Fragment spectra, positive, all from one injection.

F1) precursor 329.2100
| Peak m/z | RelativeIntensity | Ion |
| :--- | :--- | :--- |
| 295.226 | 999 |  |
| 81.070 | 940 | C6H9+ |
| 109.101 | 923 | C8H13+ |
| 277.216 | 815 |  |
| 311.202 | 733 | C21H27O2+ |
| 67.055 | 731 | C5H7+ |
| 173.118 | 715 | C9H17O3+ |
| 95.086 | 714 | C7H11+ |
| 93.070 | 691 | C7H9+ |
| 107.086 | 588 | C8H11+ |
| 98.984 | 540 |  |
| 83.086 | 486 | C6H11+ |
| 135.117 | 463 | C10H15+ |
| 149.133 | 437 | C11H17+ |
| 121.101 | 426 |  |
| 133.101 | 423 | C10H13+ |
| 141.073 | 393 |  |
| 147.117 | 374 | C11H15+ |
| 69.070 | 374 | C5H9+ |
| 159.117 | 369 | C12H15+ |
| 99.081 | 367 | C6H11O+ |
| 119.086 | 351 | C9H11+ |
| 55.055 | 346 | C4H7+ |
| 283.170 | 315 | C19H23O2+ |
| 79.054 | 312 | C6H7+ |
| 155.106 | 310 | C9H15O2+ |
| 97.101 | 308 | C7H13+ |
| 293.189 | 293 | C21H25O+ |
Interpretation: Tentative composition C21H29O3+. A better scan would help confirm this. RT 4.9 min.

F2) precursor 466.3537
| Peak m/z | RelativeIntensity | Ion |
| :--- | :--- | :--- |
| 395.294 | 999 | C27H39O2+ |
| 413.305 | 553 | C27H41O3+ |
| 396.298 | 330 |  |
| 109.101 | 310 | C8H13+ |
| 95.086 | 294 | C7H11+ |
| 431.317 | 270 | C27H43O4+ |
| 81.070 | 253 | C6H9+ |
| 377.284 | 215 | C27H37O+ |
| 147.117 | 199 | C11H15+ |
| 121.101 | 190 |  |
| 414.308 | 189 |  |
| 107.085 | 188 | C8H11+ |
| 385.311 | 156 | C26H41O2+ |
| 133.101 | 155 | C10H13+ |
| 269.189 | 155 |  |
| 75.027 | 154 |  |
| 159.117 | 145 | C12H15+ |
| 161.132 | 143 | C12H17+ |
| 135.117 | 130 | C10H15+ |
| 123.117 | 129 | C9H15+ |
| 297.221 | 128 |  |
| 175.112 | 127 | C12H15O+ |
| 93.070 | 121 | C7H9+ |
| 119.085 | 117 | C9H11+ |
| 145.101 | 117 | C11H13+ |
| 69.070 | 107 | C5H9+ |
| 189.127 | 106 | C13H17O+ |
| 149.132 | 103 | C11H17+ |
Interpretation: Likely formula C27H44O5 ([M+NH4]+, ion C27H48NO5+). Class: Steroids and steroid derivatives. RT 4.9 min.
Ranked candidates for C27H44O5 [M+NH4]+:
- CC(=CCCC(C)C1CCC2C3C(O)CC4CC(O)CCC4(C)C3CC(O)C12C)C(=O)O: 0.31
- C=CCC1C(O)C2C(CC(O)C3(C)C(C(C)CCC(=O)O)CCC23)C2(C)CCC(O)CC12: 0.07
- none of these: 0.62

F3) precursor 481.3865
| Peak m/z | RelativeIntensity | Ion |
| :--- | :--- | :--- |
| 149.096 | 999 | C10H13O+ |
| 189.127 | 240 | C13H17O+ |
| 81.070 | 103 | C6H9+ |
| 150.099 | 90 |  |
| 95.086 | 78 | C7H11+ |
| 109.101 | 70 | C8H13+ |
| 175.112 | 58 | C12H15O+ |
| 99.080 | 57 | C6H11O+ |
| 409.306 | 50 |  |
| 107.086 | 50 | C8H11+ |
| 121.101 | 49 |  |
| 90.055 | 49 |  |
| 69.070 | 48 | C5H9+ |
| 123.117 | 47 | C9H15+ |
| 427.315 | 42 |  |
| 190.130 | 41 |  |
| 371.295 | 38 |  |
| 135.117 | 36 |  |
| 93.070 | 33 |  |
| 203.144 | 30 |  |
Interpretation: Tentative composition C29H53O5+. This ion alone may not settle the call. RT 5.0 min.

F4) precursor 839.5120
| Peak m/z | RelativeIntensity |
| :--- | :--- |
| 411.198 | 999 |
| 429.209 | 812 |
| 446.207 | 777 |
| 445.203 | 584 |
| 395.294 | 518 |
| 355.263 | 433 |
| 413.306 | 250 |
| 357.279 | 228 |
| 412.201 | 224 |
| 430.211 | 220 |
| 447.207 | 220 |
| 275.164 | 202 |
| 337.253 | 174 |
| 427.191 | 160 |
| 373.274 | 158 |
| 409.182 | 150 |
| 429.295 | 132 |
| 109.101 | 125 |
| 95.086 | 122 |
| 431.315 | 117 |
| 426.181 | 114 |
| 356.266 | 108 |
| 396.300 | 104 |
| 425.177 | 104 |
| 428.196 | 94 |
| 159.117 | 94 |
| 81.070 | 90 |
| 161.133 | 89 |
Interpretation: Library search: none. No confident formula. Fragments with one fitting formula: 161.133 C12H17+, 159.117 C12H15+, 109.101 C8H13+, 95.086 C7H11+, 81.070 C6H9+. RT 5.0 min.

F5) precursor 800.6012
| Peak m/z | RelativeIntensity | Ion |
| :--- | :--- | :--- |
| 355.263 | 999 | C24H35O2+ |
| 408.311 | 556 | C24H42NO4+ |
| 373.274 | 543 | C24H37O3+ |
| 337.252 | 357 | C24H33O+ |
| 356.267 | 345 |  |
| 357.278 | 187 | C24H37O2+ |
| 409.314 | 179 |  |
| 374.277 | 168 |  |
| 338.256 | 120 |  |
| 319.242 | 76 | C24H31+ |
| 213.164 | 44 | C16H21+ |
| 358.281 | 35 |  |
Interpretation: Tentative composition C48H82NO8+. This ion alone may not settle the call. RT 5.0 min.

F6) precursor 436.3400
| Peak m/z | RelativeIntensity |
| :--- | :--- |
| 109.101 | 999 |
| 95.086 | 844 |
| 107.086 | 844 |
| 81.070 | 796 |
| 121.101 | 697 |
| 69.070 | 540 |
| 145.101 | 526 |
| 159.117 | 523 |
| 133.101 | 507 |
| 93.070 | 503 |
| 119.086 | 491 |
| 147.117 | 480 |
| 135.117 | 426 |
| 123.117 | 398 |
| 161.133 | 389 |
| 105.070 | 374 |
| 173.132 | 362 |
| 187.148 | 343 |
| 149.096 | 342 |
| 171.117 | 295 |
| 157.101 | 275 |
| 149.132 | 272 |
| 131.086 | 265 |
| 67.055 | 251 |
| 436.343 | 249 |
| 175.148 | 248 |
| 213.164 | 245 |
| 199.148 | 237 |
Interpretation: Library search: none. Tentative formulas, best first: C26H46NO4+ (100% of fragment height). The first would be C26H45NO4 as [M+H]+. If C26H46NO4+: main product ions: 213.164 C16H21+, 199.148 C15H19+, 187.148 C14H19+, 175.148 C13H19+, 173.132 C13H17+, 171.117 C13H15+, 161.133 C12H17+, 159.117 C12H15+, 157.101 C12H13+, 149.132 C11H17+, 149.096 C10H13O+, 147.117 C11H15+, 145.101 C11H13+, 135.117 C10H15+, 133.101 C10H13+, 131.086 C10H11+, 123.117 C9H15+, 119.086 C9H11+, 109.101 C8H13+, 107.086 C8H11+, 105.070 C8H9+, 95.086 C7H11+, 93.070 C7H9+, 81.070 C6H9+, 69.070 C5H9+, 67.055 C5H7+. RT 5.0 min.

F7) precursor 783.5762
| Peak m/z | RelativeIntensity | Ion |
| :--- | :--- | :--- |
| 357.279 | 999 | C24H37O2+ |
| 355.263 | 373 | C24H35O2+ |
| 358.282 | 208 |  |
| 356.267 | 162 |  |
| 373.274 | 149 | C24H37O3+ |
| 337.252 | 148 | C24H33O+ |
| 339.268 | 130 | C24H35O+ |
| 135.117 | 79 | C10H15+ |
| 215.180 | 75 | C16H23+ |
| 374.277 | 66 |  |
| 338.256 | 65 |  |
| 161.133 | 63 | C12H17+ |
| 321.257 | 62 | C24H33+ |
| 195.138 | 61 | C12H19O2+ |
| 247.169 | 60 | C16H23O2+ |
| 175.148 | 58 | C13H19+ |
| 221.154 | 57 | C14H21O2+ |
| 147.117 | 54 | C11H15+ |
| 81.070 | 52 | C6H9+ |
| 95.086 | 49 | C7H11+ |
| 121.101 | 49 |  |
| 149.133 | 48 | C11H17+ |
| 109.101 | 45 | C8H13+ |
| 107.086 | 43 | C8H11+ |
| 243.211 | 43 | C18H27+ |
| 133.101 | 42 | C10H13+ |
| 189.164 | 41 | C14H21+ |
| 229.195 | 40 | C17H25+ |
Interpretation: Tentatively CC(CCC(=O)O)C1CCC2C3C(O)CC4CC(OC(=O)CCC(C)C5CCC6C7C(O)CC8CC(O)CCC8(C)C7CC(O)C56C)CCC4(C)C3CCC12C or a related isomer (C48H78O8, [M+H]+). RT 5.0 min.
Ranked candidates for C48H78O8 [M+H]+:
- CC(CCC(=O)O)C1CCC2C3C(O)CC4CC(OC(=O)CCC(C)C5CCC6C7C(O)CC8CC(O)CCC8(C)C7CC(O)C56C)CCC4(C)C3CCC12C: 0.38
- CC(CCC(=O)OC1CCC2(C)C(C1)CC(O)C1C2CC(O)C2(C)C(C(C)CCC(=O)O)CCC12)C1CCC2C3CCC4CC(O)CCC4(C)C3CC(O)C12C: 0.10
- CC(CCC(=O)OC1CCC2(C)C(C1)CC(O)C1C2CC(O)C2(C)C(C(C)CCC(=O)O)CCC12)C1CCC2C3C(O)CC4CC(O)CCC4(C)C3CCC12C: 0.07
- none of these: 0.45

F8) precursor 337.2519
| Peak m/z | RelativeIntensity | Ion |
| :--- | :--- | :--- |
| 337.254 | 999 | precursor |
| 319.242 | 221 | C24H31+ |
| 152.079 | 200 |  |
| 151.075 | 197 |  |
| 213.164 | 180 | C16H21+ |
| 211.148 | 121 | C16H19+ |
| 121.101 | 114 |  |
| 159.117 | 114 | C12H15+ |
| 95.086 | 94 | C7H11+ |
| 223.148 | 83 | C17H19+ |
| 267.212 | 82 | C20H27+ |
| 107.086 | 79 | C8H11+ |
| 227.144 | 76 | C16H19O+ |
| 320.246 | 70 |  |
| 241.159 | 64 | C17H21O+ |
| 93.070 | 63 | C7H9+ |
| 185.133 | 62 | C14H17+ |
| 157.101 | 61 | C12H13+ |
| 199.148 | 59 | C15H19+ |
| 229.159 | 59 | C16H21O+ |
| 135.117 | 58 | C10H15+ |
| 109.101 | 58 | C8H13+ |
| 225.164 | 58 | C17H21+ |
| 119.085 | 57 | C9H11+ |
| 209.133 | 57 | C16H17+ |
| 279.210 | 56 | C21H27+ |
| 81.070 | 55 | C6H9+ |
| 133.101 | 53 | C10H13+ |
Interpretation: Tentative composition C24H33O+. Possibly formed in the source. RT 5.0 min.

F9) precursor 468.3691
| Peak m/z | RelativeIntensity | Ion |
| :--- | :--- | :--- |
| 397.310 | 999 | C27H41O2+ |
| 415.321 | 405 | C27H43O3+ |
| 398.314 | 305 |  |
| 416.324 | 135 |  |
| 145.101 | 111 | C11H13+ |
| 414.309 | 110 |  |
| 109.101 | 95 | C8H13+ |
| 159.117 | 93 | C12H15+ |
| 95.086 | 89 | C7H11+ |
| 81.070 | 85 | C6H9+ |
| 107.086 | 79 | C8H11+ |
| 147.117 | 78 | C11H15+ |
| 213.164 | 77 | C16H21+ |
| 133.101 | 67 | C10H13+ |
| 121.101 | 65 |  |
| 161.133 | 58 | C12H17+ |
| 173.132 | 58 | C13H17+ |
| 227.179 | 57 | C17H23+ |
| 119.086 | 54 | C9H11+ |
| 105.070 | 52 | C8H9+ |
| 241.195 | 50 | C18H25+ |
| 135.117 | 49 | C10H15+ |
| 255.211 | 49 | C19H27+ |
| 97.101 | 49 | C7H13+ |
| 199.148 | 48 | C15H19+ |
| 93.070 | 47 | C7H9+ |
| 379.300 | 46 | C27H39O+ |
| 171.117 | 45 | C13H15+ |
Interpretation: Likely trihydroxycholestanoic acid, CC(CCCC(C)C1CCC2C3C(O)CC4CC(O)CCC4(C)C3CC(O)C12C)C(=O)O (C27H46O5, [M+NH4]+). Class: Steroids and steroid derivatives. RT 5.0 min.
Ranked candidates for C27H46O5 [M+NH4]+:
- trihydroxycholestanoic acid, CC(CCCC(C)C1CCC2C3C(O)CC4CC(O)CCC4(C)C3CC(O)C12C)C(=O)O: 0.77
- CC(CCCC(C)C1CC(O)C2C3C(O)CC4CC(O)CCC4(C)C3CCC12C)C(=O)O: 0.03
- none of these: 0.20

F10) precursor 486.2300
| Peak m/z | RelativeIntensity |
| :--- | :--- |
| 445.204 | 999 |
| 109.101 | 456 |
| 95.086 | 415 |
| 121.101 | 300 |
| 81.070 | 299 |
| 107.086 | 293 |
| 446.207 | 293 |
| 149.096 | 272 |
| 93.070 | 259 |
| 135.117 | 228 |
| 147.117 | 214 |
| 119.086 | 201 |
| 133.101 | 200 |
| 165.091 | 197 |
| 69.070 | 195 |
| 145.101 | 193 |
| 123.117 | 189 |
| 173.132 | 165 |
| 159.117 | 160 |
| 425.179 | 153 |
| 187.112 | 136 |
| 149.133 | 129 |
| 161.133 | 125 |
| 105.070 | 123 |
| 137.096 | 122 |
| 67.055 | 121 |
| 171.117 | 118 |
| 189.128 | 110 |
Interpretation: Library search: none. Tentative formulas, best first: C27H36NO5S+ (95% of fragment height). Fragments with one fitting formula: 173.132 C13H17+, 171.117 C13H15+, 161.133 C12H17+, 159.117 C12H15+, 149.133 C11H17+, 147.117 C11H15+, 145.101 C11H13+, 135.117 C10H15+, 133.101 C10H13+, 123.117 C9H15+, 119.086 C9H11+, 109.101 C8H13+, 107.086 C8H11+, 105.070 C8H9+, 95.086 C7H11+, 93.070 C7H9+, 81.070 C6H9+, 69.070 C5H9+, 67.055 C5H7+. RT 5.0 min.

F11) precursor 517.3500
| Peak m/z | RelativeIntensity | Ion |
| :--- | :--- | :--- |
| 517.352 | 999 | precursor |
| 95.086 | 151 | C7H11+ |
| 109.101 | 147 | C8H13+ |
| 81.070 | 134 | C6H9+ |
| 499.343 | 133 | C29H48NaO5+ |
| 121.101 | 113 |  |
| 339.251 | 89 |  |
| 313.179 | 86 | C18H26NaO3+ |
| 107.086 | 84 | C8H11+ |
| 135.117 | 78 | C10H15+ |
| 500.345 | 75 | C29H49NaO5+• |
| 465.302 | 73 |  |
| 187.112 | 73 | C13H15O+ |
| 149.096 | 67 | C10H13O+ |
| 133.102 | 66 | C10H13+ |
| 93.070 | 61 | C7H9+ |
| 119.086 | 61 | C9H11+ |
| 498.361 | 60 |  |
| 125.096 | 59 | C8H13O+ |
| 123.117 | 59 | C9H15+ |
| 147.117 | 59 | C11H15+ |
| 67.055 | 56 | C5H7+ |
| 315.194 | 54 | C18H28NaO3+ |
| 173.132 | 53 | C13H17+ |
| 151.112 | 52 | C10H15O+ |
| 69.070 | 51 | C5H9+ |
| 145.101 | 50 | C11H13+ |
| 105.070 | 50 | C8H9+ |
Interpretation: Tentative composition C29H50NaO6+. A better scan would help confirm this. RT 5.0 min.

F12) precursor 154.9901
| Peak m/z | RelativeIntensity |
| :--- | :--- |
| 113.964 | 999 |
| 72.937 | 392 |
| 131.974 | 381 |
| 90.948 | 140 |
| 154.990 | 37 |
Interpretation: Reads as inorganic or metal-containing ion. RT 5.0 min.

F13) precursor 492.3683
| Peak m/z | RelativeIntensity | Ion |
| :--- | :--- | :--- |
| 95.086 | 999 | C7H11+ |
| 109.101 | 833 | C8H13+ |
| 81.070 | 752 | C6H9+ |
| 439.319 | 745 | C29H43O3+ |
| 121.101 | 643 |  |
| 149.096 | 614 | C10H13O+ |
| 165.091 | 614 | C10H13O2+ |
| 107.086 | 601 | C8H11+ |
| 123.117 | 596 | C9H15+ |
| 421.309 | 551 | C29H41O2+ |
| 135.117 | 498 | C10H15+ |
| 93.070 | 484 | C7H9+ |
| 133.101 | 471 | C10H13+ |
| 69.070 | 465 | C5H9+ |
| 159.084 | 403 |  |
| 147.117 | 369 | C11H15+ |
| 457.331 | 367 | C29H45O4+ |
| 119.086 | 352 | C9H11+ |
| 145.101 | 336 | C11H13+ |
| 149.133 | 313 | C11H17+ |
| 161.132 | 283 | C12H17+ |
| 159.117 | 274 | C12H15+ |
| 173.133 | 264 | C13H17+ |
| 251.180 | 258 | C19H23+ |
| 105.070 | 256 | C8H9+ |
| 175.148 | 255 | C13H19+ |
| 83.086 | 253 | C6H11+ |
| 179.070 | 252 | C10H11O3+ |
Interpretation: Tentative composition C29H50NO5+. RT 5.0 min.

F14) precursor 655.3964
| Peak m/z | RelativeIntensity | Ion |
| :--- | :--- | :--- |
| 321.182 | 999 | C20H26NaO2+ |
| 339.193 | 764 |  |
| 322.186 | 192 |  |
| 340.197 | 153 |  |
Interpretation: Tentative composition C40H56NaO6+. RT 5.1 min.

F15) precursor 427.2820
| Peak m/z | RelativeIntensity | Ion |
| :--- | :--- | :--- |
| 149.096 | 999 | C10H13O+ |
| 427.281 | 406 | precursor |
| 409.308 | 275 |  |
| 109.101 | 132 | C8H13+ |
| 95.086 | 131 | C7H11+ |
| 81.070 | 118 | C6H9+ |
| 150.100 | 108 |  |
| 159.117 | 96 | C12H15+ |
| 145.101 | 93 | C11H13+ |
| 107.086 | 90 | C8H11+ |
| 121.101 | 89 |  |
| 410.318 | 82 |  |
| 147.117 | 72 | C11H15+ |
| 133.101 | 69 | C10H13+ |
| 135.117 | 66 | C10H15+ |
| 161.132 | 66 | C12H17+ |
| 253.195 | 66 | C19H25+ |
| 119.086 | 65 | C9H11+ |
| 255.211 | 58 | C19H27+ |
| 173.133 | 56 | C13H17+ |
| 213.164 | 54 | C16H21+ |
| 123.117 | 53 | C9H15+ |
| 93.070 | 51 | C7H9+ |
| 105.070 | 50 | C8H9+ |
| 97.101 | 49 | C7H13+ |
| 149.132 | 48 | C11H17+ |
| 69.070 | 47 | C5H9+ |
| 227.180 | 47 | C17H23+ |
Interpretation: Likely formula C25H40O4 ([M+Na]+, ion C25H40NaO4+). RT 5.1 min.

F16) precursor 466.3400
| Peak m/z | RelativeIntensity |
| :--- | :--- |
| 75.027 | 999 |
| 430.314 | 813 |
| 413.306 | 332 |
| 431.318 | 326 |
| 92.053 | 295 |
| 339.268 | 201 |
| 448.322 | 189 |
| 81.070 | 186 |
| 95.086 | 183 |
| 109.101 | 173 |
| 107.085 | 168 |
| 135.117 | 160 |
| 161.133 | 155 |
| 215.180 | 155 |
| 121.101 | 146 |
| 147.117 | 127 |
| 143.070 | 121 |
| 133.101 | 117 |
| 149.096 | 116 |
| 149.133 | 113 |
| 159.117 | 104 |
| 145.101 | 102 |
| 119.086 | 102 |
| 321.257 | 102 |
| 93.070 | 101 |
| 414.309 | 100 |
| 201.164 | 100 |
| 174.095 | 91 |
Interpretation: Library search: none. No confident formula. Fragments with one fitting formula: 161.133 C12H17+, 159.117 C12H15+, 149.133 C11H17+, 147.117 C11H15+, 145.101 C11H13+, 135.117 C10H15+, 133.101 C10H13+, 119.086 C9H11+, 109.101 C8H13+, 107.085 C8H11+, 95.086 C7H11+, 93.070 C7H9+, 81.070 C6H9+. RT 5.1 min.

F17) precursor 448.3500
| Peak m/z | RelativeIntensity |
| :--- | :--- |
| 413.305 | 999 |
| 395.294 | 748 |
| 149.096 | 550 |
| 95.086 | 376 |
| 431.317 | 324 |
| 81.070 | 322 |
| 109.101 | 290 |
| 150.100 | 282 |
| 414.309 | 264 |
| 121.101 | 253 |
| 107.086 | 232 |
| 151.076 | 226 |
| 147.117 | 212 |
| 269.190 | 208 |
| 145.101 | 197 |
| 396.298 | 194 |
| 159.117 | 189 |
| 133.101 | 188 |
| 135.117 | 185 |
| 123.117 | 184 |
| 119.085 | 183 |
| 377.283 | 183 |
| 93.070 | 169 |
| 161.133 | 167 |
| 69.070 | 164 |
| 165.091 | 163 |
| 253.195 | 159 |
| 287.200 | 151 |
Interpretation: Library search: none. No confident formula. Fragments with one fitting formula: 161.133 C12H17+, 159.117 C12H15+, 147.117 C11H15+, 145.101 C11H13+, 135.117 C10H15+, 133.101 C10H13+, 123.117 C9H15+, 119.085 C9H11+, 109.101 C8H13+, 107.086 C8H11+, 95.086 C7H11+, 93.070 C7H9+, 81.070 C6H9+, 69.070 C5H9+. RT 5.1 min.

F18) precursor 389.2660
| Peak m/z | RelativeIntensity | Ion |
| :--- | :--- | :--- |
| 81.070 | 999 | C6H9+ |
| 95.086 | 919 | C7H11+ |
| 389.268 | 910 | precursor |
| 137.060 | 865 | C8H9O2+ |
| 371.295 | 846 |  |
| 109.101 | 812 | C8H13+ |
| 135.117 | 755 | C10H15+ |
| 177.091 | 746 | C11H13O2+ |
| 149.096 | 735 | C10H13O+ |
| 107.086 | 668 | C8H11+ |
| 121.101 | 617 |  |
| 161.132 | 557 | C12H17+ |
| 147.117 | 556 | C11H15+ |
| 149.133 | 480 | C11H17+ |
| 371.257 | 450 | C24H35O3+ |
| 133.101 | 450 | C10H13+ |
| 69.070 | 417 | C5H9+ |
| 93.070 | 399 | C7H9+ |
| 191.107 | 399 | C12H15O2+ |
| 165.091 | 394 | C10H13O2+ |
| 119.086 | 390 | C9H11+ |
| 175.148 | 356 | C13H19+ |
| 163.076 | 347 | C10H11O2+ |
| 341.173 | 335 |  |
| 159.117 | 312 | C12H15+ |
| 123.117 | 307 | C9H15+ |
| 353.285 | 287 |  |
| 145.101 | 285 | C11H13+ |
Interpretation: Ion formula C24H37O4+; adduct and structure open. A better scan would help confirm this. RT 5.1 min.

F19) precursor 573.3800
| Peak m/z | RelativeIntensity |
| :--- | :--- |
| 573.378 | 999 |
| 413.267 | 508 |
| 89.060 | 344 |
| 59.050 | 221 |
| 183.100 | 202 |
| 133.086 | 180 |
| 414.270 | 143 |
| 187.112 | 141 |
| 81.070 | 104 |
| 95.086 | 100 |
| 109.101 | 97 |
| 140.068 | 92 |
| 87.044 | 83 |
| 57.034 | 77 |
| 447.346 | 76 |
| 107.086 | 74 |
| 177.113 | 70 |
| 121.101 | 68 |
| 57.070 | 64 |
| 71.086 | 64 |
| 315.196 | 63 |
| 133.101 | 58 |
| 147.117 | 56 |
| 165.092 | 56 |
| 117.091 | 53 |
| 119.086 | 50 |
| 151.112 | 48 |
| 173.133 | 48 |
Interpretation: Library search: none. No confident formula. Fragments with one fitting formula: 173.133 C13H17+, 147.117 C11H15+, 133.101 C10H13+, 119.086 C9H11+, 109.101 C8H13+, 107.086 C8H11+, 95.086 C7H11+, 89.060 C4H9O2+, 87.044 C4H7O2+, 81.070 C6H9+, 71.086 C5H11+, 59.050 C3H7O+, 57.070 C4H9+, 57.034 C3H5O+. Commonly read as 89.060 (polyethylene glycol unit), though other structures fit. RT 5.1 min.

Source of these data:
Source: Rattus norvegicus
Mass spectrometer: Q Exactive
Study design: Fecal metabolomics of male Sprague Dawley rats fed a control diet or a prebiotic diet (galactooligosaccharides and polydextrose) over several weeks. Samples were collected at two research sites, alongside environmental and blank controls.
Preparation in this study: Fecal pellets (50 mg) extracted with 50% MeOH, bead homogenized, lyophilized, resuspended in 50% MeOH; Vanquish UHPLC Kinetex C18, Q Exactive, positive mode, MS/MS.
Sample metadata: material: feces
Data set: ONR RatStudy
Tags: Sleep Deprivation
Accession: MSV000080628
